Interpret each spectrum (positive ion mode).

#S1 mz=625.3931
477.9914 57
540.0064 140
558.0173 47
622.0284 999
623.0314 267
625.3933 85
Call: Tentative composition C34H57O10+. This spectrum alone may not be enough to confirm it. Some main peaks are unassigned, so the spectrum may be mixed. Eluted at 520 s.

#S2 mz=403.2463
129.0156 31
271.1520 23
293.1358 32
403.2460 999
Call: Main product ions: 293.1358 C14H22NaO5+, 129.0156 C3H6NaO4+. Tentative composition C22H36NaO5+. Confidence 0.54. Eluted at 441 s.
Candidates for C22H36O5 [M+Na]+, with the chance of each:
Limaprost, CCCCC(C)CC(O)C=CC1C(O)CC(=O)C1CCCCC=CC(=O)O, p=27%
other, p=73%

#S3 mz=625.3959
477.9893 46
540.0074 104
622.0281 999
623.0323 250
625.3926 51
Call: Tentative composition C34H57O10+. This spectrum alone may not be enough to confirm it. Some main peaks are unassigned, so the spectrum may be mixed. Eluted at 481 s.

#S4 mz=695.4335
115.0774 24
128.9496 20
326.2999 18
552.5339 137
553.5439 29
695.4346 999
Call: Ion formula C36H64NaO11+; adduct and structure open. Another ion of the same compound would help confirm this. Eluted at 459 s.

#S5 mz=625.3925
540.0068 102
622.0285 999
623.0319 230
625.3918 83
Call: Tentative composition C32H58NaO10+. Another ion of the same compound would help confirm this. Some main peaks are unassigned, so the spectrum may be mixed. Eluted at 554 s.

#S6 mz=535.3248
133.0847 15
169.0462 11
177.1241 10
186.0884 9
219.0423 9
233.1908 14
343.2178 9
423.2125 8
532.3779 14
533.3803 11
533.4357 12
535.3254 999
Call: Ion formula C28H48NaO8+; adduct and structure open. A better scan would help confirm this. Eluted at 435 s.

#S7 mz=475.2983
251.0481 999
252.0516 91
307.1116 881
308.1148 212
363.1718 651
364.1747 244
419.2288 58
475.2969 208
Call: C28H44O4P+; most likely C28H43O4P as [M+H]+. No structure assigned. Eluted at 469 s.

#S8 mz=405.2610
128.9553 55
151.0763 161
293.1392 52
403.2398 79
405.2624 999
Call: Tentative composition C22H38NaO5+. A better scan would help confirm this. Eluted at 448 s.

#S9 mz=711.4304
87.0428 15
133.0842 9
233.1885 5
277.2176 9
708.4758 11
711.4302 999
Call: Tentative composition C36H64NaO12+. Another ion of the same compound would help confirm this. Eluted at 428 s.

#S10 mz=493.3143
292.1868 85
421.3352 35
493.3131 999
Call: Ion formula C26H46NaO7+; adduct and structure open. Another ion of the same compound would help confirm this. Eluted at 519 s.

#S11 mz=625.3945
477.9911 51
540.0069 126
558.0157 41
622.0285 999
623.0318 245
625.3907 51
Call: Tentative composition C34H57O10+. This spectrum alone may not be enough to confirm it. Some main peaks are unassigned, so the spectrum may be mixed. Eluted at 505 s.

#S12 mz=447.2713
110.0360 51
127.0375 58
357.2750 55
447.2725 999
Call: Tentative composition C24H40NaO6+. A better scan would help confirm this. Confidence 0.73. Eluted at 442 s.
Candidates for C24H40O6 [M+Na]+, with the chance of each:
CC(=O)OCCOCCOCCOCCOc1ccc(C(C)(C)CC(C)(C)C)cc1 (in silico), p=10%
other, p=90%

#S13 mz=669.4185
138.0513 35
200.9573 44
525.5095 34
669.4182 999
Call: Tentative composition C34H62NaO11+. Another ion of the same compound would help confirm this. Eluted at 524 s.

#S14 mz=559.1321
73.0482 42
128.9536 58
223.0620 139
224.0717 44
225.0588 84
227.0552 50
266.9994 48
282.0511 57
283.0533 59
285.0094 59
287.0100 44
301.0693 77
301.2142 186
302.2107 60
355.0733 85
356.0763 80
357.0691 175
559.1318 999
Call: Reads as siloxane background ion. A better scan would help confirm this. Confidence 0.93. Eluted at 496 s.

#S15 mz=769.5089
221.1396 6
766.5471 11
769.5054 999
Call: Tentative composition C40H74NaO12+. Another ion of the same compound would help confirm this. Eluted at 461 s.

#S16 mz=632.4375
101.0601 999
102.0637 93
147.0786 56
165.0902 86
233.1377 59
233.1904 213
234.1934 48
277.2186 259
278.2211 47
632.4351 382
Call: Main product ions: 233.1904 C16H25O+, 165.0902 C10H13O2+, 101.0601 C5H9O2+. [M+NH4]+ of C33H58O10; a weak lead is CCCCCCCCc1ccc(OCCOCCOCCOCCOCCOCCOCCOCCC(=O)OCC)cc1 or something close to it. Confidence 0.51. Eluted at 445 s.
Candidates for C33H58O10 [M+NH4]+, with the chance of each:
CCC(=O)OCCOCCOCCOCCOCCOCCOCCOCCOc1ccc(C(C)(C)CC(C)(C)C)cc1 (in silico), p=8%
CCCCCCCCc1ccc(OCCOCCOCCOCCOCCOCCOCCOCCC(=O)OCC)cc1, p=3%
other, p=89%

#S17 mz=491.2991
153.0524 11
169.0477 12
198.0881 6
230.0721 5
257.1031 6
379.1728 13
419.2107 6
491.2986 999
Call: Assigned ions: 379.1728 C18H28NaO7+, 257.1031 C12H17O6+, 169.0477 C6H10NaO4+, 153.0524 C6H10NaO3+. C26H44NaO7+; most likely C26H44O7 as [M+Na]+. No structure assigned. Confidence 0.80. Eluted at 436 s.

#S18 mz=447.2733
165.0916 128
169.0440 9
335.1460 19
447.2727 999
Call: C24H40NaO6+; most likely C24H40O6 as [M+Na]+. No structure assigned. A better scan would help confirm this. Confidence 0.87. Eluted at 436 s.

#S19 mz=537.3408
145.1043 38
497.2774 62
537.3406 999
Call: Tentative composition C28H50NaO8+. Another ion of the same compound would help confirm this. Eluted at 490 s.

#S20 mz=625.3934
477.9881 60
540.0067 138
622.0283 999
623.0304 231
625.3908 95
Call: Tentative composition C34H57O10+. This spectrum alone may not be enough to confirm it. Some main peaks are unassigned, so the spectrum may be mixed. Eluted at 549 s.

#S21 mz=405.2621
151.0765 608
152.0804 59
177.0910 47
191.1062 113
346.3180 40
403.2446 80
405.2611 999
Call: Tentative composition C22H38NaO5+. A better scan would help confirm this. Confidence 0.72. Eluted at 446 s.
Candidates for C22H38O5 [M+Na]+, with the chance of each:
misoprostol, CCCCC(C)(O)CC=CC1C(O)CC(=O)C1CCCCCCC(=O)OC, p=17%
4-(12-hydroxyoctadec-9-enoxy)-4-oxobut-2-enoic acid, CCCCCCC(O)CC=CCCCCCCCCOC(=O)C=CC(=O)O, p=3%
other, p=80%

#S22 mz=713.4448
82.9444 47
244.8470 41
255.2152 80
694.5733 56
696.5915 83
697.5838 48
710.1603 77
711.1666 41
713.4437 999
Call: Tentative composition C36H66NaO12+. Another ion of the same compound would help confirm this. Eluted at 556 s.

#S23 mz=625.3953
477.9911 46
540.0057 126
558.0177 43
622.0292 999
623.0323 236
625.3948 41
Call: Tentative composition C34H57O10+. This spectrum alone may not be enough to confirm it. Some main peaks are unassigned, so the spectrum may be mixed. Eluted at 472 s.

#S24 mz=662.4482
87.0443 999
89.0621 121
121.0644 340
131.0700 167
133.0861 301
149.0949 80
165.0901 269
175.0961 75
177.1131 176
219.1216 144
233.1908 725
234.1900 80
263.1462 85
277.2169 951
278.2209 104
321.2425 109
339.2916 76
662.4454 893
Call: Peaks explained: 277.2169 C18H29O2+, 233.1908 C16H25O+, 87.0443 C4H7O2+. [M+NH4]+ of C34H60O11; a weak lead is CCCCCCCCc1ccc(OCCOCCOCCOCCOCCOCCOCCOCCOCCOC(C)=O)cc1 or something close to it. Confidence 0.52. Eluted at 430 s.
Candidates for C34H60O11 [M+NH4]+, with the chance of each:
CCCCCCCCc1ccc(OCCOCCOCCOCCOCCOCCOCCOCCOCCOC(C)=O)cc1, p=22%
CC(=O)OCCOCCOCCOCCOCCOCCOCCOCCOCCOc1ccc(C(C)(C)CC(C)(C)C)cc1 (in silico), p=6%
other, p=72%

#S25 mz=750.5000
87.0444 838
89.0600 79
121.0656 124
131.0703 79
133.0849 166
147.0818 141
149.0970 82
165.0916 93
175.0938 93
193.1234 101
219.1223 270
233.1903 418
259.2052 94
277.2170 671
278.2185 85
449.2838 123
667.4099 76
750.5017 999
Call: Main product ions: 277.2170 C18H29O2+, 233.1903 C16H25O+, 219.1223 C10H19O5+, 87.0444 C4H7O2+. [M+NH4]+ of C38H68O13; a weak lead is CCCCCCCCc1ccc(OCCOCCOCCOCCOCCOCCOCCOCCOCCOCCOCCOC(C)=O)cc1 or something close to it. Confidence 0.51. Eluted at 427 s.
Candidates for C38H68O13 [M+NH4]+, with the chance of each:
CCCCCCCCc1ccc(OCCOCCOCCOCCOCCOCCOCCOCCOCCOCCOCCOC(C)=O)cc1, p=30%
CC(=O)OCCOCCOCCOCCOCCOCCOCCOCCOCCOCCOCCOc1ccc(C(C)(C)CC(C)(C)C)cc1 (in silico), p=11%
other, p=59%

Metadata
Source: Homo sapiens
MS platform: maXis
Preparation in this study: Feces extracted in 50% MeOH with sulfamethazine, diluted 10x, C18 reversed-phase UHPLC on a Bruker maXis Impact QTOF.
Extract: 50% methanol
Method: C18 RP-UHPLC, Bruker maXis Impact
Clinical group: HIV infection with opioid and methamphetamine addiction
Material: feces
Treatment: with buffer
Title: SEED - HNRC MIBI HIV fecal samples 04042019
Tags: CMI, SEED, HIV, fecal, Human
